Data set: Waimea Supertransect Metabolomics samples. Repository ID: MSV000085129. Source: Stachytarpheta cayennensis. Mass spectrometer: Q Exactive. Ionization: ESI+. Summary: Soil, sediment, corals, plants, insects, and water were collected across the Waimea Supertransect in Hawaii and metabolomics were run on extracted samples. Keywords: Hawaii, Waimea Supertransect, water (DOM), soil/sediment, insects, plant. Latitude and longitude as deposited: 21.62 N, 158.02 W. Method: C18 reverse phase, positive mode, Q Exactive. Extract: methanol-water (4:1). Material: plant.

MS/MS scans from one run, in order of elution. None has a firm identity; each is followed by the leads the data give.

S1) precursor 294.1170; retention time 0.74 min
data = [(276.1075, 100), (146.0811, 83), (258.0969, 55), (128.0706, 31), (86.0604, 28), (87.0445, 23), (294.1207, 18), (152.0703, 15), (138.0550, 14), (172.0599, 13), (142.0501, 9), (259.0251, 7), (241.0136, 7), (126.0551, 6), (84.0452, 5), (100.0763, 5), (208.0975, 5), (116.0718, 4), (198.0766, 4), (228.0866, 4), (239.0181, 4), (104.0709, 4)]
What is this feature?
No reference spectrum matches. Formula: undetermined. Mass differences fit H2O to 276.1075, 2 H2O to 258.0969. Small ions: 146.0811 C6H12NO3+, 142.0501 C6H8NO3+, 138.0550 C7H8NO2+, 128.0706 C6H10NO2+, 126.0551 C6H8NO2+, 87.0445 C4H7O2+, 86.0604 C4H8NO+.

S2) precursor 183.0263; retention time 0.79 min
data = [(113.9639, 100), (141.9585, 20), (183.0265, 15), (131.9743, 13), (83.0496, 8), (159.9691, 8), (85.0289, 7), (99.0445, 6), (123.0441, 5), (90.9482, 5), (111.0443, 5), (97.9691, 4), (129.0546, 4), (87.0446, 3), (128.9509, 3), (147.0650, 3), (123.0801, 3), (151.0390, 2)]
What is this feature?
Ion formula C6H8NaO5+; adduct and structure open. Another ion of the same compound would help confirm this. Some main peaks are unassigned, so the spectrum may be mixed.

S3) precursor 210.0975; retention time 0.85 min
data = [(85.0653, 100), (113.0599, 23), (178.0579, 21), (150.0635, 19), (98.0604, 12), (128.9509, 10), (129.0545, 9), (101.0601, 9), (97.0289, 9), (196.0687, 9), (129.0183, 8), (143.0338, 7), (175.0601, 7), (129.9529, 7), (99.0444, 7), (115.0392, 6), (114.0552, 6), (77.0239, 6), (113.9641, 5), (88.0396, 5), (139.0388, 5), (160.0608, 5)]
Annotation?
Ion formula probably C7H16NO6+. Another ion of the same compound would help confirm this. (p = 0.72).
Fragment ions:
77.0239 = C2H5O3+ loss of C5H11NO3
85.0653 = C5H9O+ loss of C2H7NO5
97.0289 = C5H5O2+ loss of C2H11NO4
99.0444 = C5H7O2+ loss of C2H9NO4
101.0601 = C5H9O2+ loss of C2H7NO4
113.0599 = C6H9O2+ loss of CH7NO4
115.0392 = C5H7O3+ loss of C2H9NO3
129.0183 = C5H5O4+ loss of C2H11NO2
129.0545 = C6H9O3+ loss of CH7NO3
139.0388 = C7H7O3+ loss of H9NO3
143.0338 = C6H7O4+ loss of CH9NO2
160.0608 = C6H10NO4+ loss of CH6O2
175.0601 = C7H11O5+ loss of H2O + NH3

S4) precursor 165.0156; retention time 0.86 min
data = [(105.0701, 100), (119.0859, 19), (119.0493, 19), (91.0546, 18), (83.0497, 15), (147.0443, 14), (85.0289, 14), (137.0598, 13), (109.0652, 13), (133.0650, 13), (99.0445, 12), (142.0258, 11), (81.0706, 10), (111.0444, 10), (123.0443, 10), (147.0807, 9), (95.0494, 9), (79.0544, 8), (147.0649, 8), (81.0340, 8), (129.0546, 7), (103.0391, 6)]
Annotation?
Ion formula C6H6NaO4+; adduct and structure open. May be an in-source fragment. Some main peaks are unassigned, so the spectrum may be mixed.

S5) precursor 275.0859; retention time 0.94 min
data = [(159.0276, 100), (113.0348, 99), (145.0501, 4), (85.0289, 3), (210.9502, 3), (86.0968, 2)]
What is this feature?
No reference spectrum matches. Formula: undetermined. Mass differences fit C6H10O5 to 113.0348. Small ions: 113.0348 C4H5N2O2+.

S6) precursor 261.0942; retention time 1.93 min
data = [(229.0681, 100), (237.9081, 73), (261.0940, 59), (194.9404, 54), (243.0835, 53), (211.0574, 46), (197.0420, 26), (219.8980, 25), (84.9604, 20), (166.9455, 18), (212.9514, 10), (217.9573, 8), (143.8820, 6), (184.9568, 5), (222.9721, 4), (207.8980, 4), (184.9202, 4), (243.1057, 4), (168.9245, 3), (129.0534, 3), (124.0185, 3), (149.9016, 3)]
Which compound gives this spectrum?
Reads as calcium adduct ion (CaC9H21N2O2S+). (p = 0.54)

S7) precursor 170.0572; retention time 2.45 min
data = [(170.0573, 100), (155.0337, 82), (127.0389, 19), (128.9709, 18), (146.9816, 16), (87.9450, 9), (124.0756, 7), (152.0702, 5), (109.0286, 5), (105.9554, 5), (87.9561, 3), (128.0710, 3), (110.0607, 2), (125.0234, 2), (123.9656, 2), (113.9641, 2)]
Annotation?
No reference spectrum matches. Formula: undetermined. Small ions: 127.0389 C6H7O3+, 109.0286 C6H5O2+.

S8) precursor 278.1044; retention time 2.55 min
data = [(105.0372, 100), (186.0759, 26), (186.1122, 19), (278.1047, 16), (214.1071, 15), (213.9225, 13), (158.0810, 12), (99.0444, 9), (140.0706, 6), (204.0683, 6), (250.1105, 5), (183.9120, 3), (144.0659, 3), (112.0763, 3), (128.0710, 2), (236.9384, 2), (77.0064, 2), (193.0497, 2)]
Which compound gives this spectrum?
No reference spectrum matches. Formula: undetermined. Small ions: 158.0810 C7H12NO3+, 140.0706 C7H10NO2+, 99.0444 C5H7O2+.

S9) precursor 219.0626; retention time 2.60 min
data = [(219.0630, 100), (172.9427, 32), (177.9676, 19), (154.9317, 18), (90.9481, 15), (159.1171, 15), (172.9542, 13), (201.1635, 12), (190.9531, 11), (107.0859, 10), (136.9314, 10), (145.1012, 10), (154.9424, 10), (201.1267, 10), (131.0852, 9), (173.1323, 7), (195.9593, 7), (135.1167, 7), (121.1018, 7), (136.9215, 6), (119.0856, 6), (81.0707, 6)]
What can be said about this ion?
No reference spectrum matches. Formula: undetermined. Small ions: 119.0856 C9H11+, 107.0859 C8H11+.

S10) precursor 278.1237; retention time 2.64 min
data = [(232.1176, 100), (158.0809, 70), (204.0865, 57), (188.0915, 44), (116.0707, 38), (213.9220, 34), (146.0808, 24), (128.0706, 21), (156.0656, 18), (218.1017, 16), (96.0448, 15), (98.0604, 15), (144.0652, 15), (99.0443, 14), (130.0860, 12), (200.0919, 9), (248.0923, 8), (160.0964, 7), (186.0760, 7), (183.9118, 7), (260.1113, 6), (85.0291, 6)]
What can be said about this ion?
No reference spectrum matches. Candidate ion formulas, none certain: C11H20NO7+ (score 0.81, explains 76%). Top candidate: [M+H]+ of C11H19NO7. Under C11H20NO7+: fragment formulas: 232.1176 C10H18NO5+, 218.1017 C9H16NO5+, 204.0865 C8H14NO5+, 200.0919 C9H14NO4+, 188.0915 C8H14NO4+, 186.0760 C8H12NO4+, 160.0964 C7H14NO3+, 158.0809 C7H12NO3+, 156.0656 C7H10NO3+, 146.0808 C6H12NO3+, 144.0652 C6H10NO3+, 130.0860 C6H12NO2+, 128.0706 C6H10NO2+, 116.0707 C5H10NO2+, 99.0443 C5H7O2+, 98.0604 C5H8NO+, 96.0448 C5H6NO+, 85.0291 C4H5O2+. Mass differences fit C6H10O5 to 116.0707, C6H12O6 to 98.0604.

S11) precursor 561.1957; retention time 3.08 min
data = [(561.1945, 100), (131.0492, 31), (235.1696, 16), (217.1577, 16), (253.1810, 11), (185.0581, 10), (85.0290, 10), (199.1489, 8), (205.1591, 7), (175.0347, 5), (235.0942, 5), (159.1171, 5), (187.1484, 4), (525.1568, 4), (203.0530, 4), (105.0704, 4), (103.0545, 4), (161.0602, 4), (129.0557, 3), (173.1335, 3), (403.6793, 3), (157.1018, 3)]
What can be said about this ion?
Ion formula probably C28H33O12+. (p = 0.54).
Fragment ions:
85.0290 = C4H5O2+
103.0545 = C8H7+
105.0704 = C8H9+
129.0557 = C6H9O3+
131.0492 = C9H7O+
157.1018 = C12H13+
159.1171 = C12H15+
161.0602 = C10H9O2+
173.1335 = C13H17+
187.1484 = C14H19+
199.1489 = C15H19+
205.1591 = C14H21O+
235.1696 = C15H23O2+
253.1810 = C15H25O3+
561.1945 = C28H33O12+ (precursor)

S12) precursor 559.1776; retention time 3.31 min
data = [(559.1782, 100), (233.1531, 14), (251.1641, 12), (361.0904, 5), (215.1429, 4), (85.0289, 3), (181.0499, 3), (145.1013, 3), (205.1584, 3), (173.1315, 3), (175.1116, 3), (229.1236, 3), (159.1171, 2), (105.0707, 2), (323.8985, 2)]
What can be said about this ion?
Ion formula probably C26H32NaO12+. (p = 0.84).
Fragment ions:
85.0289 = C4H5O2+
105.0707 = C8H9+
145.1013 = C11H13+
159.1171 = C12H15+
175.1116 = C12H15O+
181.0499 = C9H9O4+
205.1584 = C14H21O+
215.1429 = C15H19O+
233.1531 = C15H21O2+
251.1641 = C15H23O3+
361.0904 = C16H18NaO8+ loss of C10H14O4
559.1782 = C26H32NaO12+ (precursor)

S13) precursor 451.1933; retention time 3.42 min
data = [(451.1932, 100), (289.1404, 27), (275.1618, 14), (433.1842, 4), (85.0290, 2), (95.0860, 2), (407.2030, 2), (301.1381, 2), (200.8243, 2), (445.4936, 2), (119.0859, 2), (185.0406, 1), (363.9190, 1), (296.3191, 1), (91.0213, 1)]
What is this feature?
Ion formula C21H32NaO9+; adduct and structure open.

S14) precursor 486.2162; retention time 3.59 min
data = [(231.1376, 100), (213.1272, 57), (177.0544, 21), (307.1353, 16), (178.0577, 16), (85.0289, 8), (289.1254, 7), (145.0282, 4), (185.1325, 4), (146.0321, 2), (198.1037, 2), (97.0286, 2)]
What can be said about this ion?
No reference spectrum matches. Formula: undetermined. Small ions: 85.0289 C4H5O2+.

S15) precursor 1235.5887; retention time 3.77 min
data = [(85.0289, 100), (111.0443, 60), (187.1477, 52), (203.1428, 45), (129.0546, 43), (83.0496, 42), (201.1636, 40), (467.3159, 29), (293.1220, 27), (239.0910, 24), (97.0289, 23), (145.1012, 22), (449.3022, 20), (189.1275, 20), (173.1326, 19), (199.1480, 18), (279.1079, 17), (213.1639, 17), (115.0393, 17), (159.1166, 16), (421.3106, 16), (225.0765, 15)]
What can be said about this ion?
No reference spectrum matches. Formula: undetermined. Small ions: 173.1326 C13H17+, 159.1166 C12H15+, 145.1012 C11H13+, 129.0546 C6H9O3+, 115.0393 C5H7O3+, 111.0443 C6H7O2+, 97.0289 C5H5O2+, 85.0289 C4H5O2+, 83.0496 C5H7O+.

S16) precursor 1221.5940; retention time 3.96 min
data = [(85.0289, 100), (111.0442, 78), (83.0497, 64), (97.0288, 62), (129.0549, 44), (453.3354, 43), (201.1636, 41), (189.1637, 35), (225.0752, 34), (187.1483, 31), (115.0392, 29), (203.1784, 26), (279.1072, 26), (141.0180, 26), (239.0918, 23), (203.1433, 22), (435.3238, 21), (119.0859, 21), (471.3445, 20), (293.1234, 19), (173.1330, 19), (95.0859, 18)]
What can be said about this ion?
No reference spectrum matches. Formula: undetermined. Small ions: 173.1330 C13H17+, 129.0549 C6H9O3+, 119.0859 C9H11+, 115.0392 C5H7O3+, 111.0442 C6H7O2+, 97.0288 C5H5O2+, 95.0859 C7H11+, 85.0289 C4H5O2+, 83.0497 C5H7O+.

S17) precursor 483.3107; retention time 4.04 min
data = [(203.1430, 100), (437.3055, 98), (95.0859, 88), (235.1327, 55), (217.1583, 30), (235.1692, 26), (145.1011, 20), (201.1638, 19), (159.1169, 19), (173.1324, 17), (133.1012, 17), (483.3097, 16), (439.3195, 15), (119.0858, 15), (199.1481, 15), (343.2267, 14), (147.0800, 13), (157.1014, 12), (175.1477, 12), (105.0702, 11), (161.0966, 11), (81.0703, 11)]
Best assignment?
Ion formula probably C30H43O5+. (p = 0.82).
Fragment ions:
81.0703 = C6H9+
95.0859 = C7H11+
105.0702 = C8H9+
119.0858 = C9H11+
133.1012 = C10H13+
145.1011 = C11H13+
147.0800 = C10H11O+
157.1014 = C12H13+
159.1169 = C12H15+
161.0966 = C11H13O+
173.1324 = C13H17+
175.1477 = C13H19+
199.1481 = C15H19+
201.1638 = C15H21+
203.1430 = C14H19O+
217.1583 = C15H21O+
235.1327 = C14H19O3+
235.1692 = C15H23O2+
343.2267 = C22H31O3+ loss of C8H12O2
437.3055 = C29H41O3+ loss of CH2O2
483.3097 = C30H43O5+ (precursor)

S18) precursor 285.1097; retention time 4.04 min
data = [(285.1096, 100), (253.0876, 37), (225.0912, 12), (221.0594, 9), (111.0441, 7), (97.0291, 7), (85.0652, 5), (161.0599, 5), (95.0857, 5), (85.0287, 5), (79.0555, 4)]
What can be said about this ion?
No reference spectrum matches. Formula: undetermined. Small ions: 111.0441 C6H7O2+, 95.0857 C7H11+, 85.0652 C5H9O+, 85.0287 C4H5O2+.

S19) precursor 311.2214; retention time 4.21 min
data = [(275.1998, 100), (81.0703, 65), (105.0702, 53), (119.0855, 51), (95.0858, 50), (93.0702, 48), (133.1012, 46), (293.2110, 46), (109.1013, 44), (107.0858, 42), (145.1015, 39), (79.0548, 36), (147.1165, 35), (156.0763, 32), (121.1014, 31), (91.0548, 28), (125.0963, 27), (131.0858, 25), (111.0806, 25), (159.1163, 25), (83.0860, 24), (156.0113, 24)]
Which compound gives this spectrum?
Ion formula C18H31O4+; adduct and structure open. Class: Fatty Acyls. (p = 1.00).
Fragment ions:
79.0548 = C6H7+
81.0703 = C6H9+
83.0860 = C6H11+
91.0548 = C7H7+
93.0702 = C7H9+
95.0858 = C7H11+
105.0702 = C8H9+
107.0858 = C8H11+
109.1013 = C8H13+
111.0806 = C7H11O+
119.0855 = C9H11+ loss of C9H20O4
121.1014 = C9H13+ loss of C9H18O4
125.0963 = C8H13O+ loss of C10H18O3
131.0858 = C10H11+ loss of C8H20O4
133.1012 = C10H13+ loss of C8H18O4
145.1015 = C11H13+ loss of C7H18O4
147.1165 = C11H15+ loss of C7H16O4
159.1163 = C12H15+ loss of C6H16O4
293.2110 = C18H29O3+ loss of H2O

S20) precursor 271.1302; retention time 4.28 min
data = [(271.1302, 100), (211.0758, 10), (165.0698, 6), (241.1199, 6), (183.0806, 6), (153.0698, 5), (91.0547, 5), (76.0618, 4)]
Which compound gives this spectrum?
Ion C15H20NaO3+, likely [M+Na]+ of C15H20O3; structure open. (p = 0.70).
Fragment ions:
91.0547 = C7H7+ loss of C8H13NaO3
153.0698 = C12H9+ loss of C3H11NaO3
165.0698 = C13H9+ loss of C2H11NaO3
183.0806 = C13H11O+ loss of C2H9NaO2
241.1199 = C14H18NaO2+ loss of CH2O
271.1302 = C15H20NaO3+ (precursor)

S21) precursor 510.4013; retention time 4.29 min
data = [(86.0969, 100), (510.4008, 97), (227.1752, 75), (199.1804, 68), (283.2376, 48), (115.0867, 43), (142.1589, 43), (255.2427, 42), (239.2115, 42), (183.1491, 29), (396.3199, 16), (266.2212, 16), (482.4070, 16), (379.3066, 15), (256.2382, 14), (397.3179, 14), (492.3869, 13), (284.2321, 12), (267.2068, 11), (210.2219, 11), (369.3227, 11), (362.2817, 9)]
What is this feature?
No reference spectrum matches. Candidate ion formulas, none certain: C27H52N5O4+ (score 0.41, explains 86%). Mass differences fit CO to 482.4070. Small ions: 142.1589 C9H20N+, 115.0867 C5H11N2O+, 86.0969 C5H12N+. Commonly read as 86.0969 (leucine or isoleucine immonium), though other structures fit.

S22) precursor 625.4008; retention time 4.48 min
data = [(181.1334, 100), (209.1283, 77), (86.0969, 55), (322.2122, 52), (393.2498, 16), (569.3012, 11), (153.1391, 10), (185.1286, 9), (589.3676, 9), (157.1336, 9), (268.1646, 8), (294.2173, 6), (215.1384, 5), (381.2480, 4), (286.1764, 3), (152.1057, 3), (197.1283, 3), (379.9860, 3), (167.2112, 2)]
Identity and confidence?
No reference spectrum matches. Formula: undetermined. Small ions: 157.1336 C8H17N2O+, 153.1391 C9H17N2+, 86.0969 C5H12N+. Commonly read as 86.0969 (leucine or isoleucine immonium), though other structures fit.
